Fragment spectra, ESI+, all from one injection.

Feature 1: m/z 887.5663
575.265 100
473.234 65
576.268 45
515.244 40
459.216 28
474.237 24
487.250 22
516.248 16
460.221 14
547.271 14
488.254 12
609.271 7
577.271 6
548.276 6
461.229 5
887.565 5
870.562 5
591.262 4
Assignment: Ion formula probably C55H75N4O6+. Retention time: 6.0 min.
Peak assignments: 461.229 C36H29+ | 488.254 C29H34N3O4+ | 547.271 C34H35N4O3+ | 575.265 C35H35N4O4+ | 591.262 C35H35N4O5+ | 609.271 C35H37N4O6+ | 887.565 precursor

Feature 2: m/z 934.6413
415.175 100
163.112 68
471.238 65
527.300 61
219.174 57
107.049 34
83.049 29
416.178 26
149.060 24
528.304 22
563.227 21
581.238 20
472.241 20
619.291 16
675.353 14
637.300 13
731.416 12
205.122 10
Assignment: [M+NH4]+ of C56H84O10, probably CC(C)(C)c1cc(CCC(=O)OCC(CO)(COC(=O)CCc2cc(C(C)(C)C)c(O)c(C(C)(C)C)c2)COC(=O)CCc2cc(C(C)(C)C)c(O)c(C(C)(C)C)c2)cc(C(C)(C)C)c1O. Retention time: 6.0 min.
Peak assignments: 83.049 C5H7O+ | 107.049 C7H7O+ hydroxybenzyl | 149.060 C9H9O2+ | 163.112 C11H15O+ | 205.122 C13H17O2+ | 219.174 C15H23O+ | 415.175 C23H27O7+ | 471.238 C27H35O7+ | 527.300 C31H43O7+ | 581.238 C32H37O10+ | 637.300 C36H45O10+
Candidates for C56H84O10 [M+NH4]+, with the chance of each: CC(C)(C)c1cc(CCC(=O)OCC(CO)(COC(=O)CCc2cc(C(C)(C)C)c(O)c(C(C)(C)C)c2)COC(=O)CCc2cc(C(C)(C)C)c(O)c(C(C)(C)C)c2)cc(C(C)(C)C)c1O, p=75% | not listed, p=25%

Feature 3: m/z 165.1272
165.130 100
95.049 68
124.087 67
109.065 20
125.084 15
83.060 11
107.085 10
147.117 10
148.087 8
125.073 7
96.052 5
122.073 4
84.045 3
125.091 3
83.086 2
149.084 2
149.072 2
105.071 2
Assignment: Losses from the precursor: H2O to 147.117, C4H8 to 109.065. Small ions: 147.117 C11H15+, 109.065 C7H9O+, 107.085 C8H11+. No confident formula. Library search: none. Retention time: 6.0 min.

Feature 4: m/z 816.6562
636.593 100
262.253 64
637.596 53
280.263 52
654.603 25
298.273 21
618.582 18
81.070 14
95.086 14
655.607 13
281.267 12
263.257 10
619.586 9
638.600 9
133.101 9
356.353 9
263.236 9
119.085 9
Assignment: C46H90NO10+; most likely C46H89NO10 as [M+H]+. No structure assigned. Retention time: 6.0 min.
Peak assignments: 81.070 C6H9+ | 95.086 C7H11+ | 119.085 C9H11+ | 133.101 C10H13+ | 262.253 C18H32N+ | 263.236 C18H31O+ | 280.263 C18H34NO+ | 298.273 C18H36NO2+ | 356.353 C22H46NO2+ | 618.582 C40H76NO3+ | 636.593 C40H78NO4+ | 654.603 C40H80NO5+

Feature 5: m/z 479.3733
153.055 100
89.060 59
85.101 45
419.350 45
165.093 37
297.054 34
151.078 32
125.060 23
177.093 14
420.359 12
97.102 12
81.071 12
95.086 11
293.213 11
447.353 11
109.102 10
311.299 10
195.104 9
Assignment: Ion formula probably C29H51O5+. This scan alone may not settle the call. Retention time: 6.0 min.
Peak assignments: 81.071 C6H9+ | 85.101 C6H13+ | 95.086 C7H11+ | 97.102 C7H13+ | 109.102 C8H13+ | 125.060 C7H9O2+ | 153.055 C8H9O3+ | 419.350 C27H47O3+ (loss of C2H4O2) | 420.359 C27H48O3+•

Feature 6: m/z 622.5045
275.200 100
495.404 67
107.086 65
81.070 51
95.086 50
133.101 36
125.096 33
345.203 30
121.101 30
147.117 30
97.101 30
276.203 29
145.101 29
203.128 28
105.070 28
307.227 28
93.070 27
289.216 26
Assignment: Ion formula probably C37H68NO6+. Another ion of the same compound would help confirm this. Retention time: 6.1 min.
Peak assignments: 81.070 C6H9+ | 93.070 C7H9+ | 95.086 C7H11+ | 97.101 C7H13+ | 105.070 C8H9+ | 107.086 C8H11+ | 125.096 C8H13O+ | 133.101 C10H13+ | 145.101 C11H13+ | 147.117 C11H15+ | 203.128 C10H19O4+ | 275.200 C18H27O2+ | 289.216 C19H29O2+ | 307.227 C19H31O3+ | 495.404 C30H55O5+

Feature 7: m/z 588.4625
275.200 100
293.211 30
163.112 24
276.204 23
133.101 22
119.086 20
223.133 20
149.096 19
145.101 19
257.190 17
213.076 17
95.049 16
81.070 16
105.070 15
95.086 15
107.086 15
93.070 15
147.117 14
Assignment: Ion formula probably C36H62NO5+. Retention time: 6.1 min.
Peak assignments: 81.070 C6H9+ | 93.070 C7H9+ | 95.049 C6H7O+ | 95.086 C7H11+ | 105.070 C8H9+ | 107.086 C8H11+ | 119.086 C9H11+ | 133.101 C10H13+ | 145.101 C11H13+ | 147.117 C11H15+ | 149.096 C10H13O+ | 163.112 C11H15O+ | 213.076 C10H13O5+ | 223.133 C13H19O3+ | 257.190 C18H25O+ | 275.200 C18H27O2+ | 293.211 C18H29O3+

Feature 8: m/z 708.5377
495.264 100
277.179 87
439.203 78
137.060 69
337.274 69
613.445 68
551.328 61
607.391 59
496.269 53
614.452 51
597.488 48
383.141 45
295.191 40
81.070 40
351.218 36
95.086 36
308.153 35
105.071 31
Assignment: Small ions: 95.086 C7H11+, 81.070 C6H9+. No confident formula. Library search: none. Retention time: 6.1 min.

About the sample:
Species: Zea mays
Mass spectrometer: Q-Exactive
Preparation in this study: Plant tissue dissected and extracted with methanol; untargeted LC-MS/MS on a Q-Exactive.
Material: corn plant tissue
Treatment: untreated control
Extract: methanol
Study: Corn-Bacillus Interaction V
Tags: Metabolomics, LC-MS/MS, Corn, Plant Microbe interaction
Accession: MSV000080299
